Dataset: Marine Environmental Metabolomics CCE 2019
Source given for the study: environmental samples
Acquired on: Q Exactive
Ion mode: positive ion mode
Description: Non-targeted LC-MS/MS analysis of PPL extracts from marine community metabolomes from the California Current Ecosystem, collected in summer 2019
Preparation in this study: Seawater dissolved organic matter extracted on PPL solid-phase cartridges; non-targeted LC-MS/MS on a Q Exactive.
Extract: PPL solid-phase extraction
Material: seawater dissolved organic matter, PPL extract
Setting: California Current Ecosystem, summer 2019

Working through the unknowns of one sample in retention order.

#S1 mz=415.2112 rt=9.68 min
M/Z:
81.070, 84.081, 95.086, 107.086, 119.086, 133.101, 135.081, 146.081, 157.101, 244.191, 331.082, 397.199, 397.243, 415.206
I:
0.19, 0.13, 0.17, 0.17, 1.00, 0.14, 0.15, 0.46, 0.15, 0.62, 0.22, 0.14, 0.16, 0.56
Fragments with one fitting formula: 146.081 C6H12NO3+, 135.081 C9H11O+, 133.101 C10H13+, 119.086 C9H11+, 107.086 C8H11+, 95.086 C7H11+, 84.081 C5H10N+, 81.070 C6H9+. Formula: undetermined. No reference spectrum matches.

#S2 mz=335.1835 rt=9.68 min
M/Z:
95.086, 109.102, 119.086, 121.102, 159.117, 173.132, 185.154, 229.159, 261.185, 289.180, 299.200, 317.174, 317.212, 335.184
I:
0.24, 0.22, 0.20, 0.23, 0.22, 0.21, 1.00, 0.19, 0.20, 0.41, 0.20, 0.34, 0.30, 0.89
Best ion formula, uncertain: C17H28NaO5+. Another ion of the same compound would help confirm this.
Peak assignments: 95.086: C7H11+ | 109.102: C8H13+ | 119.086: C9H11+ | 121.102: C9H13+ | 159.117: C12H15+ | 173.132: C13H17+ | 185.154: C11H21O2+ | 229.159: C16H21O+ | 261.185: C17H25O2+ (H3NaO3 lost) | 317.174: C17H26NaO4+ (H2O lost) | 335.184: C17H28NaO5+ precursor

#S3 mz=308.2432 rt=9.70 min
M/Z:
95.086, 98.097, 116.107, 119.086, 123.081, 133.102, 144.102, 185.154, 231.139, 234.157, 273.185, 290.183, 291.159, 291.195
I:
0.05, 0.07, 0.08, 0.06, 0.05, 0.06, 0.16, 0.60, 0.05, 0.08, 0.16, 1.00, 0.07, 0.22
Ion formula C15H34NO5+; adduct and structure open. Another ion of the same compound would help confirm this. Much of the strong signal is not assigned to this ion.

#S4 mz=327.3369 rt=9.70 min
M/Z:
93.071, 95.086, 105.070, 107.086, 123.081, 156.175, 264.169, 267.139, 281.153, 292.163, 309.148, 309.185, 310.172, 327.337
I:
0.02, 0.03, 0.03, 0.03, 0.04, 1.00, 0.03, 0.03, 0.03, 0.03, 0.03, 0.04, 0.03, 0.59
Fragments with one fitting formula: 156.175 C10H22N+. Tentative formulas, best first: C20H43N2O+ (score 0.54, explains 52%). If right, neutral C20H42N2O, [M+H]+. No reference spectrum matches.

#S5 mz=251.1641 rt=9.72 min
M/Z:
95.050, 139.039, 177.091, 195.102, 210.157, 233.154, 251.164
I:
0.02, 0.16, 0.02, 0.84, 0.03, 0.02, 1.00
Tentatively 3,5-Di-Tert-Butyl-4-Hydroxybenzoic Acid, CC(C)(C)c1cc(C(=O)O)cc(C(C)(C)C)c1O (C15H22O3, [M+H]+).
Ranked candidates for C15H22O3 [M+H]+: 3,5-Di-Tert-Butyl-4-Hydroxybenzoic Acid, CC(C)(C)c1cc(C(=O)O)cc(C(C)(C)C)c1O 0.57 | other 0.43
Peak assignments: 139.039: C7H7O3+ | 195.102: C11H15O3+ (C4H8 lost) | 251.164: C15H23O3+ precursor

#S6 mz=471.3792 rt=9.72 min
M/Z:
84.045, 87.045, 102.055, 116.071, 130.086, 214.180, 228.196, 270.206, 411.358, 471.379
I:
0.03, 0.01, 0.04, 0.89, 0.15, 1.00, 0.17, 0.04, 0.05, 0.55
C26H51N2O5+; most likely C26H50N2O5 as [M+H]+. No structure assigned. Class: Carboxylic acids and derivatives.
Peak assignments: 102.055: C4H8NO2+ | 116.071: C5H10NO2+ | 130.086: C6H12NO2+ | 214.180: C12H24NO2+ | 228.196: C13H26NO2+ | 471.379: C26H51N2O5+ precursor

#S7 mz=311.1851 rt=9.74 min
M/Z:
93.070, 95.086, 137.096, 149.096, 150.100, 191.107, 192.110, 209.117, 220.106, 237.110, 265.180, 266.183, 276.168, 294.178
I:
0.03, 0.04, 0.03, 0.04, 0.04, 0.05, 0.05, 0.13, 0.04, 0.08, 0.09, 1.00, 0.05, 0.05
Ion formula C17H27O5+; adduct and structure open. A better scan would help confirm this. Much of the strong signal is not assigned to this ion.

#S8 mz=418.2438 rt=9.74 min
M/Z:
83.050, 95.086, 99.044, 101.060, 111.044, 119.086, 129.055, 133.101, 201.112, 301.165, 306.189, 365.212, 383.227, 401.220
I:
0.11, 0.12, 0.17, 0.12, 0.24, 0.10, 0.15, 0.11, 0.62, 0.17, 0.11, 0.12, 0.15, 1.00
Ion formula C20H36NO8+; adduct and structure open.
Peak assignments: 83.050: C5H7O+ | 95.086: C7H11+ | 99.044: C5H7O2+ | 101.060: C5H9O2+ | 111.044: C6H7O2+ | 119.086: C9H11+ | 129.055: C6H9O3+ | 133.101: C10H13+ | 201.112: C10H17O4+ | 301.165: C15H25O6+
